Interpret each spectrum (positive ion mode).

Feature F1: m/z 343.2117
123.0417, 0.17 | 123.0803, 0.16 | 137.1327, 0.40 <C10H17+> | 147.0803, 0.23 <C10H11O+ loss of C8H20O5> | 165.0911, 1.00 <C10H13O2+ loss of C8H18O4> | 193.0861, 0.75 | 195.0655, 0.28 | 203.1434, 0.26 | 205.1227, 0.37 | 211.0966, 0.99 <C11H15O4+ loss of C7H16O2> | 221.1535, 0.15 <C14H21O2+ loss of C4H10O4> | 227.1270, 0.22 <C12H19O4+ loss of C6H12O2> | 233.1177, 0.25 | 249.1490, 0.31 <C15H21O3+ loss of C3H10O3> | 251.1276, 0.46 | 267.1589, 0.35 <C15H23O4+ loss of C3H8O2> | 285.1699, 0.19 <C15H25O5+ loss of C3H6O> | 343.2108, 0.17 <precursor>
Call: Likely formula C18H30O6 ([M+H]+, ion C18H31O6+). Confidence 0.79. Retention 351 s.

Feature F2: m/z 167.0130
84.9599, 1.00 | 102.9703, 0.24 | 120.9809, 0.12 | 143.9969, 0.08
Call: Reads as inorganic or metal-containing ion. Confidence 0.80. Retention 378 s.

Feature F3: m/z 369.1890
99.0442, 0.09 <C5H7O2+> | 123.0416, 0.57 <C5H8NaO2+> | 125.0207, 0.08 <C4H6NaO3+> | 137.0574, 0.21 <C6H10NaO2+> | 179.0685, 0.14 <C8H12NaO3+ loss of C9H18O4> | 181.0835, 0.28 <C8H14NaO3+ loss of C9H16O4> | 183.0624, 0.10 <C7H12NaO4+ loss of C10H18O3> | 195.0998, 0.14 <C9H16NaO3+ loss of C8H14O4> | 197.0780, 0.32 <C8H14NaO4+ loss of C9H16O3> | 209.0783, 0.22 <C9H14NaO4+ loss of C8H16O3> | 223.0950, 0.11 <C10H16NaO4+ loss of C7H14O3> | 233.1121, 0.30 | 237.1105, 0.34 <C11H18NaO4+ loss of C6H12O3> | 251.1262, 0.17 <C12H20NaO4+ loss of C5H10O3> | 269.1351, 0.08 | 295.1515, 0.40 <C14H24NaO5+ loss of C3H6O2> | 309.1651, 0.12 | 369.1884, 1.00 <precursor>
Call: Likely formula C17H30O7 ([M+Na]+, ion C17H30NaO7+). Confidence 0.80. Retention 384 s.

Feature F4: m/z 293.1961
101.0598, 1.00 <C5H9O2+ loss of C9H20O4>
Call: Likely formula C14H28O6 ([M+H]+, ion C14H29O6+). Confidence 0.72. Retention 369 s.

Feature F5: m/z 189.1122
83.0857, 1.00 <C6H11+ loss of C3H6O4> | 88.9527, 0.05 | 93.0700, 0.07 <C7H9+ loss of C2H8O4> | 95.0856, 0.06 <C7H11+ loss of C2H6O4> | 111.0805, 0.80 <C7H11O+ loss of C2H6O3> | 126.0989, 0.04 | 129.0910, 0.08 <C7H13O2+ loss of C2H4O2> | 139.0755, 0.34 <C8H11O2+ loss of CH6O2> | 143.1072, 0.16 <C8H15O2+ loss of CH2O2> | 157.0860, 0.30 <C8H13O3+ loss of CH4O> | 175.0966, 0.07 <C8H15O4+ loss of CH2> | 189.1125, 0.45 <precursor>
Call: Tentatively Suberic acid monomethyl ester, COC(=O)CCCCCCC(=O)O (C9H16O4, [M+H]+). Confidence 0.58. Retention 366 s.
Candidates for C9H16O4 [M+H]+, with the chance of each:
Suberic acid monomethyl ester, COC(=O)CCCCCCC(=O)O: 58%
Azelaic acid, O=C(O)CCCCCCCC(=O)O: 10%
other: 32%

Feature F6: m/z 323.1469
117.0548, 0.03 <C5H9O3+> | 123.0417, 0.04 <C5H8NaO2+> | 123.0803, 0.03 | 177.0887, 0.04 <C9H14NaO2+ loss of C6H10O4> | 179.0689, 0.03 <C8H12NaO3+ loss of C7H12O3> | 191.0681, 0.03 <C9H12NaO3+ loss of C6H12O3> | 193.0838, 0.05 <C9H14NaO3+ loss of C6H10O3> | 209.0784, 0.04 <C9H14NaO4+ loss of C6H10O2> | 219.0993, 0.02 <C11H16NaO3+ loss of C4H8O3> | 235.1307, 0.14 <C12H20NaO3+ loss of C3H4O3> | 237.1116, 0.03 <C13H17O4+ loss of C2H7NaO2> | 249.1093, 0.02 <C12H18NaO4+ loss of C3H6O2> | 263.1271, 0.04 <C15H19O4+ loss of H5NaO2> | 265.1047, 0.21 <C12H18NaO5+ loss of C3H6O> | 265.1329, 0.02 | 277.1429, 0.04 | 305.1390, 0.03 | 323.1476, 1.00 <precursor>
Call: Likely formula C15H24O6 ([M+Na]+, ion C15H24NaO6+). Confidence 0.86. Retention 357 s.

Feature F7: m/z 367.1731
95.0857, 0.04 <C7H11+> | 123.0416, 0.20 <C5H8NaO2+> | 125.0213, 0.04 <C4H6NaO3+> | 179.0679, 0.09 <C8H12NaO3+ loss of C9H16O4> | 181.0839, 0.07 <C8H14NaO3+ loss of C9H14O4> | 191.0678, 0.03 <C9H12NaO3+ loss of C8H16O4> | 193.0840, 0.09 <C9H14NaO3+ loss of C8H14O4> | 195.0998, 0.03 <C9H16NaO3+ loss of C8H12O4> | 209.0792, 0.05 <C9H14NaO4+ loss of C8H14O3> | 215.1292, 0.04 | 221.1144, 0.04 <C11H18NaO3+ loss of C6H10O4> | 237.1099, 0.32 <C11H18NaO4+ loss of C6H10O3> | 293.1365, 0.07 <C14H22NaO5+ loss of C3H6O2> | 307.1534, 0.03 <C17H23O5+ loss of H5NaO2> | 307.1891, 0.05 | 309.1328, 0.04 | 309.1668, 0.04 <C15H26NaO5+ loss of C2H2O2> | 367.1725, 1.00 <precursor>
Call: Best ion formula, uncertain: C17H28NaO7+. Confidence 0.72. Retention 392 s.

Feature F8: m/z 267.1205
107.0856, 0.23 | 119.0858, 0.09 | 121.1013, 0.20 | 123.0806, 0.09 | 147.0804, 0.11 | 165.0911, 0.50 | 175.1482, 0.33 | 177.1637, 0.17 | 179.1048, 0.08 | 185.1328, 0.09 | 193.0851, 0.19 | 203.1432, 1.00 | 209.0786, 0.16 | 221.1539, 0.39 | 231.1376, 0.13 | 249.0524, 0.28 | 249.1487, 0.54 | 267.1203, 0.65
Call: Best ion formula, uncertain: C12H20NaO5+. A better scan would help confirm this. Much of the strong signal is not assigned to this ion. Retention 360 s.

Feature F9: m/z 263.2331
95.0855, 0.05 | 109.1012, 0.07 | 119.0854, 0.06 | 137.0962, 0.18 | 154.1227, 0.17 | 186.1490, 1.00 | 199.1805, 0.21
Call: Ranked ion formulas (unconfirmed): C13H31N2O3+ (score 0.54, explains 76%). Top candidate: [M+H]+ of C13H30N2O3. Assuming C13H31N2O3+: peaks explained: 199.1805 C11H23N2O+, 186.1490 C10H20NO2+, 137.0962 C9H13O+, 119.0854 C9H11+, 109.1012 C8H13+, 95.0855 C7H11+. Retention 350 s.

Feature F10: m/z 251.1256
123.0418, 0.03 <C5H8NaO2+ loss of C7H12O2> | 123.0806, 0.05 | 163.0742, 0.03 | 177.0318, 0.07 | 191.1053, 0.08 <C10H16NaO2+ loss of C2H4O2> | 193.0836, 0.63 <C9H14NaO3+ loss of C3H6O> | 233.0572, 0.03 | 251.1256, 1.00 <precursor>
Call: Best ion formula, uncertain: C12H20NaO4+. Possibly formed in the source. Confidence 0.80. Retention 358 s.

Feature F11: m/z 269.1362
81.0698, 0.03 <C6H9+ loss of C6H13NaO5> | 95.0856, 0.02 <C7H11+ loss of C5H11NaO5> | 97.0648, 0.02 <C6H9O+ loss of C6H13NaO4> | 107.0859, 0.02 <C8H11+ loss of C4H11NaO5> | 109.0647, 0.02 <C7H9O+ loss of C5H13NaO4> | 109.1013, 0.02 <C8H13+ loss of C4H9NaO5> | 115.0758, 0.02 <C6H11O2+ loss of C6H11NaO3> | 123.0417, 0.12 <C5H8NaO2+ loss of C7H14O3> | 123.0805, 0.02 | 137.0575, 0.03 <C6H10NaO2+ loss of C6H12O3> | 165.0905, 0.03 <C10H13O2+ loss of C2H9NaO3> | 181.0835, 0.12 <C8H14NaO3+ loss of C4H8O2> | 195.1001, 0.03 <C9H16NaO3+ loss of C3H6O2> | 209.1157, 0.02 <C10H18NaO3+ loss of C2H4O2> | 211.0942, 0.05 <C9H16NaO4+ loss of C3H6O> | 237.1114, 0.02 | 251.1255, 0.03 <C12H20NaO4+ loss of H2O> | 269.1360, 1.00 <precursor>
Call: Best ion formula, uncertain: C12H22NaO5+. This ion alone may not settle the call. Confidence 0.70. Retention 357 s.

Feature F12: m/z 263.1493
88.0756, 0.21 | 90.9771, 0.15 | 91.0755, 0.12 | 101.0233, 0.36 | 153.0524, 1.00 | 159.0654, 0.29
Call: Best ion formula, uncertain: C12H23O6+. This spectrum alone may not be enough to confirm it. Retention 401 s.

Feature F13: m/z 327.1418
83.0856, 0.08 <C6H11+> | 95.0855, 0.12 <C7H11+> | 97.0650, 0.08 <C6H9O+> | 115.0758, 0.07 <C6H11O2+> | 123.0417, 1.00 <C5H8NaO2+> | 125.0209, 0.27 <C4H6NaO3+> | 137.0573, 0.58 <C6H10NaO2+ loss of C8H14O5> | 155.0694, 0.11 <C8H11O3+ loss of C6H13NaO4> | 179.0683, 0.18 <C8H12NaO3+ loss of C6H12O4> | 181.0837, 0.21 <C8H14NaO3+ loss of C6H10O4> | 189.0870, 0.08 | 195.0994, 0.13 <C9H16NaO3+ loss of C5H8O4> | 197.0786, 0.64 <C8H14NaO4+ loss of C6H10O3> | 227.0894, 0.42 <C9H16NaO5+ loss of C5H8O2> | 253.1046, 0.20 <C11H18NaO5+ loss of C3H6O2> | 253.1415, 0.14 <C12H22NaO4+ loss of C2H2O3> | 262.9293, 0.12 | 327.1412, 0.72 <precursor>
Call: Likely formula C14H24O7 ([M+Na]+, ion C14H24NaO7+). Confidence 0.83. Retention 392 s.

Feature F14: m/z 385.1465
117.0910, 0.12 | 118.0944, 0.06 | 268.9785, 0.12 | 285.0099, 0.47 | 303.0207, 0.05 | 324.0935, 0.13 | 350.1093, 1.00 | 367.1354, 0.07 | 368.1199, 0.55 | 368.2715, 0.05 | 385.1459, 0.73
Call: Best ion formula, uncertain: C16H26NaO9+. A better scan would help confirm this. Retention 378 s.

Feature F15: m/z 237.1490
90.9769, 0.04 | 109.0648, 0.03 <C7H9O+ loss of C7H12O2> | 121.0647, 0.03 <C8H9O+ loss of C6H12O2> | 121.1014, 0.03 <C9H13+ loss of C5H8O3> | 123.0417, 0.06 | 135.0805, 0.03 <C9H11O+ loss of C5H10O2> | 137.0963, 0.05 <C9H13O+ loss of C5H8O2> | 139.0754, 0.03 <C8H11O2+ loss of C6H10O> | 159.1172, 0.17 <C12H15+ loss of C2H6O3> | 161.0960, 0.04 <C11H13O+ loss of C3H8O2> | 163.0754, 0.05 <C10H11O2+ loss of C4H10O> | 177.1276, 0.05 <C12H17O+ loss of C2H4O2> | 179.0682, 0.10 | 179.1069, 0.07 <C11H15O2+ loss of C3H6O> | 181.0861, 0.09 <C10H13O3+ loss of C4H8> | 201.1272, 0.04 <C14H17O+ loss of 2 H2O> | 219.1382, 0.08 <C14H19O2+ loss of H2O> | 237.1477, 1.00 <precursor>
Call: Likely formula C14H20O3 ([M+H]+, ion C14H21O3+). Confidence 0.85. Retention 371 s.

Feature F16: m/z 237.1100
90.9766, 0.15 | 107.0859, 0.06 <C8H11+ loss of C3H7NaO4> | 119.0859, 0.04 <C9H11+ loss of C2H7NaO4> | 123.0418, 0.21 <C5H8NaO2+ loss of C6H10O2> | 123.0801, 0.04 | 137.0962, 0.15 <C9H13O+ loss of C2H5NaO3> | 156.9613, 0.04 | 159.1170, 0.10 | 173.1329, 0.06 | 177.0896, 0.08 <C9H14NaO2+ loss of C2H4O2> | 177.1268, 0.06 | 179.0683, 0.28 <C8H12NaO3+ loss of C3H6O> | 179.1064, 0.23 <C11H15O2+ loss of H3NaO2> | 191.1423, 0.05 | 201.1273, 0.04 | 213.9225, 0.05 | 219.1371, 0.08 | 237.1102, 1.00 <precursor>
Call: Likely formula C11H18O4 ([M+Na]+, ion C11H18NaO4+). Confidence 0.77. Retention 384 s.

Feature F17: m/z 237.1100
90.9767, 0.07 | 97.0649, 0.04 <C6H9O+ loss of C5H9NaO3> | 107.0858, 0.04 <C8H11+ loss of C3H7NaO4> | 121.1014, 0.03 <C9H13+ loss of C2H5NaO4> | 123.0417, 0.20 <C5H8NaO2+ loss of C6H10O2> | 123.0804, 0.11 | 137.0961, 0.11 <C9H13O+ loss of C2H5NaO3> | 159.1169, 0.08 | 172.9768, 0.03 | 173.1331, 0.04 | 177.0910, 0.05 <C11H13O2+ loss of H5NaO2> | 177.1277, 0.06 | 179.0686, 0.23 <C8H12NaO3+ loss of C3H6O> | 179.1063, 0.17 <C11H15O2+ loss of H3NaO2> | 191.1068, 0.04 | 219.1016, 0.05 | 219.1387, 0.04 | 237.1102, 1.00 <precursor>
Call: Likely formula C11H18O4 ([M+Na]+, ion C11H18NaO4+). Confidence 0.77. Retention 362 s.

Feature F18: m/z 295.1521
90.9768, 0.42 | 123.0417, 0.29 <C5H8NaO2+ loss of C9H16O3> | 123.0808, 0.04 | 137.0574, 0.04 <C6H10NaO2+ loss of C8H14O3> | 158.9643, 0.18 | 177.0888, 0.08 <C9H14NaO2+ loss of C5H10O3> | 179.0680, 0.24 <C8H12NaO3+ loss of C6H12O2> | 179.1050, 0.05 <C9H16NaO2+ loss of C5H8O3> | 181.0835, 0.07 <C8H14NaO3+ loss of C6H10O2> | 195.0993, 0.18 <C9H16NaO3+ loss of C5H8O2> | 207.0993, 0.05 <C10H16NaO3+ loss of C4H8O2> | 209.0785, 0.05 <C9H14NaO4+ loss of C5H10O> | 221.1143, 0.07 <C11H18NaO3+ loss of C3H6O2> | 226.9519, 0.03 | 235.1312, 0.06 <C12H20NaO3+ loss of C2H4O2> | 237.1102, 0.58 <C11H18NaO4+ loss of C3H6O> | 277.1425, 0.04 | 295.1520, 1.00 <precursor>
Call: Best ion formula, uncertain: C14H24NaO5+. Confidence 0.58. Retention 395 s.

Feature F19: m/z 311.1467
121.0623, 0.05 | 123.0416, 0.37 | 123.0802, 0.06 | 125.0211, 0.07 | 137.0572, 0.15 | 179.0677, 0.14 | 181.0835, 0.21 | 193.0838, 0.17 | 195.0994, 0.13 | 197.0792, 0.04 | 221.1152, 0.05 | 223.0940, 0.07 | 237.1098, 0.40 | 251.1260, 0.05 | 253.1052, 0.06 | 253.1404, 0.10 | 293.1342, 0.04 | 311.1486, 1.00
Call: Ranked ion formulas (unconfirmed): C14H24NaO6+ (score 0.43, explains 97%). Neutral losses: C2H4O2 to 251.1260. Retention 353 s.

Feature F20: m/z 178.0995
79.0545, 0.03 <C6H7+ loss of C2H10ClNO> | 81.0701, 0.04 <C6H9+ loss of C2H8ClNO> | 83.0857, 0.38 <C6H11+ loss of C2H6ClNO> | 86.0602, 0.08 <C4H8NO+ loss of C4H9Cl> | 97.1013, 0.58 <C7H13+ loss of CH4ClNO> | 100.0758, 0.06 <C5H10NO+ loss of C3H7Cl> | 100.1121, 0.09 <C6H14N+ loss of C2H3ClO> | 107.0856, 0.09 | 125.0962, 0.30 | 142.1228, 0.09 <C8H16NO+ loss of HCl> | 178.0995, 1.00 <precursor>
Call: Tentatively 8-chlorooctanamide, NC(=O)CCCCCCCCl (C8H16ClNO, [M+H]+). Class: Fatty Acyls. Confidence 0.64. Retention 398 s.
Candidates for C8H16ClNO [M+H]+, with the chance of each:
8-chlorooctanamide, NC(=O)CCCCCCCCl: 64%
other: 36%

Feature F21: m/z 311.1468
101.0597, 0.08 <C5H9O2+> | 123.0416, 0.54 <C5H8NaO2+ loss of C9H16O4> | 123.0804, 0.11 | 125.0211, 0.07 <C4H6NaO3+ loss of C10H18O3> | 137.0574, 0.08 <C6H10NaO2+ loss of C8H14O4> | 179.0674, 0.16 <C8H12NaO3+ loss of C6H12O3> | 181.0835, 0.27 <C8H14NaO3+ loss of C6H10O3> | 193.0835, 0.18 <C9H14NaO3+ loss of C5H10O3> | 195.0992, 0.08 <C9H16NaO3+ loss of C5H8O3> | 223.0942, 0.09 <C10H16NaO4+ loss of C4H8O2> | 237.1099, 0.51 <C11H18NaO4+ loss of C3H6O2> | 241.1588, 0.07 | 251.1255, 0.05 <C12H20NaO4+ loss of C2H4O2> | 253.1050, 0.10 <C11H18NaO5+ loss of C3H6O> | 253.1404, 0.07 <C12H22NaO4+ loss of C2H2O2> | 259.1689, 0.14 | 277.1802, 0.06 | 311.1462, 1.00 <precursor>
Call: Likely formula C14H24O6 ([M+Na]+, ion C14H24NaO6+). Confidence 0.83. Retention 379 s.

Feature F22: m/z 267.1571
83.0495, 0.08 <C5H7O+ loss of C8H17NaO3> | 84.9600, 0.05 | 121.1014, 0.04 <C9H13+ loss of C4H11NaO4> | 123.0419, 0.06 <C5H8NaO2+ loss of C8H16O2> | 123.0805, 0.07 | 137.0961, 0.12 <C9H13O+ loss of C4H11NaO3> | 179.0683, 0.05 <C8H12NaO3+ loss of C5H12O> | 179.1050, 0.05 <C9H16NaO2+ loss of C4H8O2> | 193.0841, 0.07 <C9H14NaO3+ loss of C4H10O> | 198.0807, 0.04 | 209.0790, 0.15 <C9H14NaO4+ loss of C4H10> | 209.1180, 0.04 | 213.0305, 0.04 | 226.0752, 0.08 | 244.0861, 0.04 | 249.0525, 0.26 | 250.1805, 0.19 | 267.1570, 1.00 <precursor>
Call: Best ion formula, uncertain: C13H24NaO4+. This spectrum alone may not be enough to confirm it. Confidence 0.71. Retention 397 s.

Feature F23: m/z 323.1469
97.0650, 0.02 <C6H9O+> | 123.0419, 0.09 <C5H8NaO2+> | 135.0786, 0.02 <C7H12NaO+ loss of C8H12O5> | 137.0574, 0.02 <C6H10NaO2+ loss of C9H14O4> | 165.0521, 0.02 <C7H10NaO3+ loss of C8H14O3> | 177.0890, 0.05 <C9H14NaO2+ loss of C6H10O4> | 179.0681, 0.02 <C8H12NaO3+ loss of C7H12O3> | 191.0670, 0.02 <C9H12NaO3+ loss of C6H12O3> | 193.0838, 0.05 <C9H14NaO3+ loss of C6H10O3> | 209.0783, 0.14 <C9H14NaO4+ loss of C6H10O2> | 223.0943, 0.02 <C10H16NaO4+ loss of C5H8O2> | 235.1306, 0.08 <C12H20NaO3+ loss of C3H4O3> | 237.1097, 0.02 <C11H18NaO4+ loss of C4H6O2> | 249.1091, 0.02 <C12H18NaO4+ loss of C3H6O2> | 263.1247, 0.04 <C13H20NaO4+ loss of C2H4O2> | 265.1044, 0.18 <C12H18NaO5+ loss of C3H6O> | 305.1735, 0.02 | 323.1465, 1.00 <precursor>
Call: Likely formula C15H24O6 ([M+Na]+, ion C15H24NaO6+). Confidence 0.85. Retention 387 s.

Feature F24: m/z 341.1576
97.0648, 0.09 <C6H9O+> | 113.1077, 0.09 | 123.0418, 0.39 <C5H8NaO2+> | 123.0805, 0.08 | 137.0575, 0.24 <C6H10NaO2+> | 140.0683, 0.21 | 150.0652, 0.07 | 179.0679, 0.08 <C8H12NaO3+ loss of C7H14O4> | 181.0839, 0.11 <C8H14NaO3+ loss of C7H12O4> | 183.0621, 0.08 <C7H12NaO4+ loss of C8H14O3> | 193.0837, 0.46 <C9H14NaO3+ loss of C6H12O4> | 197.0784, 0.14 <C8H14NaO4+ loss of C7H12O3> | 209.0784, 0.17 <C9H14NaO4+ loss of C6H12O3> | 211.0939, 0.13 <C9H16NaO4+ loss of C6H10O3> | 237.1097, 0.19 <C11H18NaO4+ loss of C4H8O3> | 253.1038, 0.11 | 267.1200, 0.26 <C12H20NaO5+ loss of C3H6O2> | 341.1571, 1.00 <precursor>
Call: Likely formula C15H26O7 ([M+Na]+, ion C15H26NaO7+). Confidence 0.77. Retention 358 s.

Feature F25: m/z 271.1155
88.0760, 0.12 | 93.0700, 0.10 <C7H9+ loss of C4H11NaO6> | 95.0857, 0.09 <C7H11+ loss of C4H9NaO6> | 97.0649, 0.22 <C6H9O+ loss of C5H11NaO5> | 99.0441, 0.12 <C5H7O2+ loss of C6H13NaO4> | 101.0598, 0.14 <C5H9O2+ loss of C6H11NaO4> | 107.0857, 0.10 <C8H11+ loss of C3H9NaO6> | 111.0803, 0.15 <C7H11O+ loss of C4H9NaO5> | 113.0599, 0.24 <C6H9O2+ loss of C5H11NaO4> | 115.0755, 0.13 <C6H11O2+ loss of C5H9NaO4> | 123.0419, 0.31 <C5H8NaO2+ loss of C6H12O4> | 123.0806, 0.15 | 125.0213, 0.09 <C4H6NaO3+ loss of C7H14O3> | 137.0576, 0.17 <C6H10NaO2+ loss of C5H10O4> | 137.0959, 0.10 <C9H13O+ loss of C2H7NaO5> | 197.0789, 0.48 <C8H14NaO4+ loss of C3H6O2> | 215.0472, 0.35 | 271.1147, 1.00 <precursor>
Call: Likely formula C11H20O6 ([M+Na]+, ion C11H20NaO6+). Confidence 0.76. Retention 392 s.

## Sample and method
Acquired on: Q Exactive
Study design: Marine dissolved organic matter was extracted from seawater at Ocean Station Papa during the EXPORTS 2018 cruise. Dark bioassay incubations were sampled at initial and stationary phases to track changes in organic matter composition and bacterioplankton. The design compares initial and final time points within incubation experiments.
This injection: run type: blank
Dataset: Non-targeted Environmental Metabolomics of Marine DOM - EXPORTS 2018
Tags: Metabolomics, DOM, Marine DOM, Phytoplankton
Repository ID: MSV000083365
